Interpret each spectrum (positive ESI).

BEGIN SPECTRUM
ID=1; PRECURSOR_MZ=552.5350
- (142.936,0.10)
- (250.243,0.12)
- (252.260,0.22)
- (264.268,1.00) C18H34N+
- (265.275,0.31)
- (266.280,0.08)
- (278.275,0.12)
- (282.265,0.14)
- (550.540,0.08)
- (550.618,0.25)
END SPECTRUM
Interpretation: Likely the lipid Cer 35:1;O2 (C35H69NO3, [M+H]+). Estimated probability 0.76. Eluted at 9.7 min.

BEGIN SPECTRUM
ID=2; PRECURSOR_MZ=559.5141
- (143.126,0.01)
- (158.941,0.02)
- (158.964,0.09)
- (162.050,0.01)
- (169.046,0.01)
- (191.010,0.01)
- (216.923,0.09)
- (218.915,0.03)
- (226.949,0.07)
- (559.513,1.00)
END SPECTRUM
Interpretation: Likely inorganic or metal-containing ion. Estimated probability 0.80. Eluted at 9.8 min.

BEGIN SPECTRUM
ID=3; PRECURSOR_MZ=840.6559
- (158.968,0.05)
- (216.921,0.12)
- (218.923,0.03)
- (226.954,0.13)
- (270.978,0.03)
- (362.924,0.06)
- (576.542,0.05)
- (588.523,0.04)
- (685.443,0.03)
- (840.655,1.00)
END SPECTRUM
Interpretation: Ion formula probably C48H90NO10+. A better scan would help confirm this. Eluted at 9.9 min.

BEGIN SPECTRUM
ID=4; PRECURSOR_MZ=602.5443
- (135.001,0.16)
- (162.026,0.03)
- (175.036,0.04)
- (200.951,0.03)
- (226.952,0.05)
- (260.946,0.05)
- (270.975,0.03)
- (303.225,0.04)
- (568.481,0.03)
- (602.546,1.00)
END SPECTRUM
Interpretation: The ion is C37H73NNaO3+. Another ion of the same compound would help confirm this. Eluted at 10.1 min.

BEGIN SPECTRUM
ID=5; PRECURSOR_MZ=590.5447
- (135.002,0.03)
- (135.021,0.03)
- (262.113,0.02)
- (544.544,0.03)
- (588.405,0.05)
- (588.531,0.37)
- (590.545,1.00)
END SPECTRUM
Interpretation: The ion is C36H73NNaO3+. Another ion of the same compound would help confirm this. Eluted at 10.2 min.

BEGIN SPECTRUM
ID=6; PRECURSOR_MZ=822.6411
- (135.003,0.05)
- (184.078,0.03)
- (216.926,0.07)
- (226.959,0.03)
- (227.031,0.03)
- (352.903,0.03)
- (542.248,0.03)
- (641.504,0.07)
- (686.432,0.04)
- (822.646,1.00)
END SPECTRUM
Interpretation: Ion formula probably C46H89NNaO9+. A better scan would help confirm this. Eluted at 10.2 min.

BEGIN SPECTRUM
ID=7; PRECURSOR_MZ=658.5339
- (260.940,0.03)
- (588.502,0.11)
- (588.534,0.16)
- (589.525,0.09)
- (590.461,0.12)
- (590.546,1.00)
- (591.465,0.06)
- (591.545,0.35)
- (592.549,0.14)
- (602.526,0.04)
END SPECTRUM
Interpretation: Likely inorganic or metal-containing ion. Estimated probability 0.80. Eluted at 10.2 min.

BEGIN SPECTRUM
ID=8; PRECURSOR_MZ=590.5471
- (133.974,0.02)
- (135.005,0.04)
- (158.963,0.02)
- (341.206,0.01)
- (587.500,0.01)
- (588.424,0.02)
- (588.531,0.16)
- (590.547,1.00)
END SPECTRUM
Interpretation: The ion is C36H73NNaO3+. Another ion of the same compound would help confirm this. Eluted at 10.2 min.

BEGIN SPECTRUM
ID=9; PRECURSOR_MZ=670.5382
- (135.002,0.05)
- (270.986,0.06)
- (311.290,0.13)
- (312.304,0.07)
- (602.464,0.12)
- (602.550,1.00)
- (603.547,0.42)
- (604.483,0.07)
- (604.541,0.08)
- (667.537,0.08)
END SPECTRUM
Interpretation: Likely inorganic or metal-containing ion. Estimated probability 0.80. Eluted at 10.2 min.

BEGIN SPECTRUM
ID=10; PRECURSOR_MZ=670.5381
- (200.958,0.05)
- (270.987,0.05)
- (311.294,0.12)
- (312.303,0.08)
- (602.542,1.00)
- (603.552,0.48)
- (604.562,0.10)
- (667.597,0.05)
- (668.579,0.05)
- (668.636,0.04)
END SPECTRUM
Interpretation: Likely inorganic or metal-containing ion. A better scan would help confirm this. Estimated probability 0.78. Eluted at 10.3 min.

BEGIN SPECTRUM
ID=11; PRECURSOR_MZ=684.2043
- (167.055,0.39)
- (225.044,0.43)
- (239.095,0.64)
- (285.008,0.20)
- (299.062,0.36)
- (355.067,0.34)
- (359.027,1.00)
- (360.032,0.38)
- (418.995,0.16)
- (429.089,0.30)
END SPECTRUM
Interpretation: Likely siloxane background ion. Estimated probability 0.95. Eluted at 10.3 min.

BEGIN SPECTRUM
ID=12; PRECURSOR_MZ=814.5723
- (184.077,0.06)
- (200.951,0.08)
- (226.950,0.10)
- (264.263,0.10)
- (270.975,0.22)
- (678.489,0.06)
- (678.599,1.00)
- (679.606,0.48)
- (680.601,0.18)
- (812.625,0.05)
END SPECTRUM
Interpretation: Ion formula probably C48H81NO7P+. Another ion of the same compound would help confirm this. Eluted at 10.5 min.

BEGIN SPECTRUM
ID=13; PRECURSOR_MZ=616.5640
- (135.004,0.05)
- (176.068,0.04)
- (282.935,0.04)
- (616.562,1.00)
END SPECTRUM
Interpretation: Ion formula probably C40H74NO3+. A better scan would help confirm this. Eluted at 10.6 min.

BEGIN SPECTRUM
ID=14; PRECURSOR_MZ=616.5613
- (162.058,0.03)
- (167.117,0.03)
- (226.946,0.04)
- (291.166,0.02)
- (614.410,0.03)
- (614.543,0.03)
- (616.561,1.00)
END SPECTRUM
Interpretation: Ion formula probably C40H74NO3+. A better scan would help confirm this. Eluted at 10.6 min.

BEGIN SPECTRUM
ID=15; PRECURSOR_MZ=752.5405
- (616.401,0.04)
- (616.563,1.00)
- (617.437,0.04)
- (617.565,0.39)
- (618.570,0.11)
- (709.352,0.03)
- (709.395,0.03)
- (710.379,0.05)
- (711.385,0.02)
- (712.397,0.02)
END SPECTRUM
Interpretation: Candidate ion formulas, none certain: C39H79NO10P+ (score 0.16, explains 58%); C46H74NO7+ (score 0.11, explains 58%). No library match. Eluted at 10.6 min.

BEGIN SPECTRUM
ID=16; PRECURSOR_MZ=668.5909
- (97.099,0.01)
- (226.967,0.01)
- (283.262,0.02) C18H35O2+
- (311.224,0.01)
- (311.294,0.09) C20H39O2+
- (312.294,0.04)
- (665.562,0.01)
- (666.643,0.01)
- (666.682,0.01)
- (668.596,1.00) C44H78NO3+ (precursor)
END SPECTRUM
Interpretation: A weak lead: Cer 44:6;O2, C44H77NO3, [M+H]+. A better scan would help confirm this. Estimated probability 0.68. Eluted at 10.6 min.

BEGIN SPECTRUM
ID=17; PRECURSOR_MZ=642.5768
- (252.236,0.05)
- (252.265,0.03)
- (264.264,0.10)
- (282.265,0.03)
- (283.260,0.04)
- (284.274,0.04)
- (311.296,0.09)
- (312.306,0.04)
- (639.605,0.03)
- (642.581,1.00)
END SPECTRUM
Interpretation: Ion formula probably C42H76NO3+. A better scan would help confirm this. Eluted at 10.7 min.

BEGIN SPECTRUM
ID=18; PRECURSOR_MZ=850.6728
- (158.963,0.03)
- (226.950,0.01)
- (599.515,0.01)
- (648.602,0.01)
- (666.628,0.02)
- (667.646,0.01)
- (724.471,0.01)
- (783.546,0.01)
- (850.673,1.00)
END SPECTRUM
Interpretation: Ion formula probably C48H93NNaO9+. Another ion of the same compound would help confirm this. Eluted at 10.9 min.

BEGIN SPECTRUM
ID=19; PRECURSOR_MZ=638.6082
- (134.974,0.04)
- (226.952,0.09)
- (250.162,0.04)
- (264.273,0.06)
- (283.263,1.00) C18H35O2+
- (284.265,0.13)
- (311.293,0.77) C20H39O2+
- (312.293,0.25)
- (313.312,0.04) C20H41O2+
- (638.615,0.16)
END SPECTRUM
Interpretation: Ion formula probably C40H80NO4+. Estimated probability 0.85. Eluted at 10.9 min.

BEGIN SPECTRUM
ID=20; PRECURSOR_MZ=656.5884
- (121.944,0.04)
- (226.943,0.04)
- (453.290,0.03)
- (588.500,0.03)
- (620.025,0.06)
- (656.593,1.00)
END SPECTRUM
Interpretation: Ion formula probably C41H79NNaO3+. Another ion of the same compound would help confirm this. Eluted at 11.0 min.

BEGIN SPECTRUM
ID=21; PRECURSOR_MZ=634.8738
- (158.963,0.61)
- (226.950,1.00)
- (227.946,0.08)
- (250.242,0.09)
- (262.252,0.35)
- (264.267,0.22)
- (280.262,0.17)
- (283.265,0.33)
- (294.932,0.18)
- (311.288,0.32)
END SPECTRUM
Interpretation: Likely inorganic or metal-containing ion. A better scan would help confirm this. Estimated probability 0.78. Eluted at 11.2 min.

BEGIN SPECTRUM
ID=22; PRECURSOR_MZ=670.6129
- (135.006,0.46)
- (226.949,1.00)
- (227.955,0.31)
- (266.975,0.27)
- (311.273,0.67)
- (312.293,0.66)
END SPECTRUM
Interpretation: Ion formula probably C44H80NO3+. A better scan would help confirm this. Eluted at 11.3 min.

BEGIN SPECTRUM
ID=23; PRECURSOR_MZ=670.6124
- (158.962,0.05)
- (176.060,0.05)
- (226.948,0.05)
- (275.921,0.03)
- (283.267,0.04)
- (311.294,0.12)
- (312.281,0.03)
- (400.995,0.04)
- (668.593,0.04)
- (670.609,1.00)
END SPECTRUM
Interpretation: Ion formula probably C44H80NO3+. A better scan would help confirm this. Eluted at 11.4 min.

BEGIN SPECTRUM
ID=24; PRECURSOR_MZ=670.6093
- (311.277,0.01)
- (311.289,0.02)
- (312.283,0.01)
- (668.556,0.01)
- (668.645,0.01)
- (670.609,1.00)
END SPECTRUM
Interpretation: Ion formula probably C44H80NO3+. A better scan would help confirm this. Eluted at 11.4 min.

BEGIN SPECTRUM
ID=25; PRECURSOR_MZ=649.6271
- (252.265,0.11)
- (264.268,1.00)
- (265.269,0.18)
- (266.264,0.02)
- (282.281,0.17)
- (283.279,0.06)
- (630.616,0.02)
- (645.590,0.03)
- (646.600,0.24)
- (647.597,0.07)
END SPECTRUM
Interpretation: Likely the lipid Cer 42:2;O2 (C42H81NO3, [M+H]+). The selected precursor is its M+1 isotope peak. Estimated probability 0.74. Eluted at 11.5 min.

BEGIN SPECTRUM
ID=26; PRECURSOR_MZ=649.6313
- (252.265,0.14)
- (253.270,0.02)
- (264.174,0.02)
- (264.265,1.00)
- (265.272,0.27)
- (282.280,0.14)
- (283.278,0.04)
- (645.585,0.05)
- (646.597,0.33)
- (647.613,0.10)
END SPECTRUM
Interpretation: Likely the lipid Cer 42:2;O2 (C42H81NO3, [M+H]+). The selected precursor is its M+1 isotope peak. Estimated probability 0.75. Eluted at 11.5 min.

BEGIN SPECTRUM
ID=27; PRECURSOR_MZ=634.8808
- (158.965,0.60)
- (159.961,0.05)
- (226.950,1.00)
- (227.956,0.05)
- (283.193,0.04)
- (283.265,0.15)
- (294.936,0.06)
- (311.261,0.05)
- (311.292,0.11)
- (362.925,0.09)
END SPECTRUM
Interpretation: Likely inorganic or metal-containing ion. Estimated probability 0.80. Eluted at 11.8 min.

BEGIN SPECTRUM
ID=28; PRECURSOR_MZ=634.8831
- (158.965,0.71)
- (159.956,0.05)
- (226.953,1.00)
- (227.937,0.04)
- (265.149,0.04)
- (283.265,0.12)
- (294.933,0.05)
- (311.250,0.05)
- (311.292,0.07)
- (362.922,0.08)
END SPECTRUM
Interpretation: Likely inorganic or metal-containing ion. Estimated probability 0.80. Eluted at 11.8 min.

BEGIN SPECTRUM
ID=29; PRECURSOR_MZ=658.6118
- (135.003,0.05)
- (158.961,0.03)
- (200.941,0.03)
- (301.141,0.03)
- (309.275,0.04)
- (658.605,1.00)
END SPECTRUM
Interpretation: Ion formula probably C43H80NO3+. A better scan would help confirm this. Eluted at 11.9 min.

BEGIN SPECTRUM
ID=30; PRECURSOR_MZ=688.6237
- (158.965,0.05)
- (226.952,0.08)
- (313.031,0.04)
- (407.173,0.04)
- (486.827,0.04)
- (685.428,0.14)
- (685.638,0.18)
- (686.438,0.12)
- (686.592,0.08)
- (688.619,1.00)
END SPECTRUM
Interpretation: Ion formula probably C42H83NNaO4+. Another ion of the same compound would help confirm this. Eluted at 12.0 min.

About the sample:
Source given for the study: animalia
Instrument: maXis
Preparation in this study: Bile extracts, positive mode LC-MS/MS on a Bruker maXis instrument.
Material: bile
Method: positive mode LC-MS/MS, maXis
Title: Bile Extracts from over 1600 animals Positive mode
